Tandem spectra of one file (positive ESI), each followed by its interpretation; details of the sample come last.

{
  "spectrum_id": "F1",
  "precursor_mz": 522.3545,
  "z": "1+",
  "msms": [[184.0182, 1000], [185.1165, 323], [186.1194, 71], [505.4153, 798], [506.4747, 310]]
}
Tentative composition C26H53NO7P+. This scan alone may not settle the call. Some main peaks are unassigned, so the spectrum may be mixed. Eluted at 90.2 min. CE 35.

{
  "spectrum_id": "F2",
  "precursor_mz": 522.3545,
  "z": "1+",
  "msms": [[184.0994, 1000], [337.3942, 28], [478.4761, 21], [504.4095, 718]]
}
Tentative composition C26H53NO7P+. This scan alone may not settle the call. Eluted at 89.8 min. CE 35.

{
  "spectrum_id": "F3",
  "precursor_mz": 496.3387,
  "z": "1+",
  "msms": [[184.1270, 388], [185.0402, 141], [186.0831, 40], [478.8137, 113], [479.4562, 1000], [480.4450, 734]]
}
Tentative composition C24H51NO7P+. This scan alone may not settle the call. Some main peaks are unassigned, so the spectrum may be mixed. Eluted at 89.8 min. CE 35.

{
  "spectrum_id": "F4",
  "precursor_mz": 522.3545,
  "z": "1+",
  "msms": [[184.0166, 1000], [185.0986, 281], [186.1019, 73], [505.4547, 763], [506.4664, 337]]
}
Tentative composition C26H53NO7P+. This scan alone may not settle the call. Some main peaks are unassigned, so the spectrum may be mixed. Eluted at 90.2 min. CE 35.

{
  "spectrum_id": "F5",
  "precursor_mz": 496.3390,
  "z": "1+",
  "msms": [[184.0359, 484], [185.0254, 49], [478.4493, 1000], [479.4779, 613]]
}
Tentative composition C24H51NO7P+. This scan alone may not settle the call. Some main peaks are unassigned, so the spectrum may be mixed. Eluted at 90.2 min. CE 35.

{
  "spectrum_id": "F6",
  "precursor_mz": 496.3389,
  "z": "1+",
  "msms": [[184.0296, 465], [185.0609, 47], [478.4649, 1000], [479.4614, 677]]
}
Tentative composition C24H51NO7P+. This scan alone may not settle the call. Some main peaks are unassigned, so the spectrum may be mixed. Eluted at 90.1 min. CE 35.

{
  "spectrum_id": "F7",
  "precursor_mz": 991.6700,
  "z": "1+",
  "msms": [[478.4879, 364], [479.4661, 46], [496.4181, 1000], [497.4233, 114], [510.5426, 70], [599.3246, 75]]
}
A weak lead: LPC 16:0, C24H50NO7P, [2M+H]+. This ion alone may not settle the call. Eluted at 89.9 min. CE 35.

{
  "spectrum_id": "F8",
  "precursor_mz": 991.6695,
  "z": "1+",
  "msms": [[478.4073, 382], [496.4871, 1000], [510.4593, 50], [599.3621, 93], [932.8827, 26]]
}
A weak lead: LPC 16:0, C24H50NO7P, [2M+H]+. This ion alone may not settle the call. Eluted at 89.8 min. CE 35.
Peak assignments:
  496.4871: C35H62N+

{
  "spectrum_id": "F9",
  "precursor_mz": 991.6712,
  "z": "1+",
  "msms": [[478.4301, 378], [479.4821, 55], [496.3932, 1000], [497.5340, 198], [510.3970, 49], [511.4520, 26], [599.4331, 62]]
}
Tentative composition C48H101N2O14P2+. This ion alone may not settle the call. Eluted at 89.9 min. CE 35.
Peak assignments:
  479.4821: C32H63O2+
  599.4331: C29H65N2O6P2+

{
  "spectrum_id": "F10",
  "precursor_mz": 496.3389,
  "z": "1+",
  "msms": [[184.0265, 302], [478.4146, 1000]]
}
Tentative composition C24H51NO7P+. This scan alone may not settle the call. Some main peaks are unassigned, so the spectrum may be mixed. Eluted at 90.1 min. CE 35.

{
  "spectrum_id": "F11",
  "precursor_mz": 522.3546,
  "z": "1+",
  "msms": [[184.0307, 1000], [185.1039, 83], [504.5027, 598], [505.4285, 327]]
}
Tentative composition C26H53NO7P+. This scan alone may not settle the call. Eluted at 89.8 min. CE 35.

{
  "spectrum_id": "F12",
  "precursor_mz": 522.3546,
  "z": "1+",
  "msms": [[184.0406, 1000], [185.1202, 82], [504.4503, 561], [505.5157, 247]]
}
Tentative composition C26H53NO7P+. This scan alone may not settle the call. Eluted at 89.9 min. CE 35.

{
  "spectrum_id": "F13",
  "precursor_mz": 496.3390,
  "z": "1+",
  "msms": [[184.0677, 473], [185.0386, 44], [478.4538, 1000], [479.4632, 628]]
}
Tentative composition C24H51NO7P+. Some main peaks are unassigned, so the spectrum may be mixed. Eluted at 90.1 min. CE 35.

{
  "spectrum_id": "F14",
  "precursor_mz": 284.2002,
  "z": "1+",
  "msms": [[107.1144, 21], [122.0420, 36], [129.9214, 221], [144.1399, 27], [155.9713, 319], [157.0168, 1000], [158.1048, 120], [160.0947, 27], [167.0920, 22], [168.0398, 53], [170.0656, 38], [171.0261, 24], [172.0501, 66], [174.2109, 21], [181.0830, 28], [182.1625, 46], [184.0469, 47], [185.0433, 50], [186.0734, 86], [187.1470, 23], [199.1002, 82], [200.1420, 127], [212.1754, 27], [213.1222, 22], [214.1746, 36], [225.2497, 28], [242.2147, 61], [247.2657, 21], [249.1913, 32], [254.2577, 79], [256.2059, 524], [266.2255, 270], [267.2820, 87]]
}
Mass differences fit CO to 256.2059. No confident formula. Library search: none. Eluted at 90.2 min. CE 35.

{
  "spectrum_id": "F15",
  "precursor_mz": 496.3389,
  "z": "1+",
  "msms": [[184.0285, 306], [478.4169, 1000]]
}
Tentative composition C24H51NO7P+. This scan alone may not settle the call. Some main peaks are unassigned, so the spectrum may be mixed. Eluted at 90.0 min. CE 35.

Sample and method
Listed for the study as a whole: Petroselinum crispum, blank sample
Acquired on: LTQ-FT (Thermo Fisher Scientific)
Sample metadata: tissue: root; treatment: cultivation shelf grown; cultivar: Paramount; organism: Petroselinum crispum
Dataset: LC-MS analysis of parsley
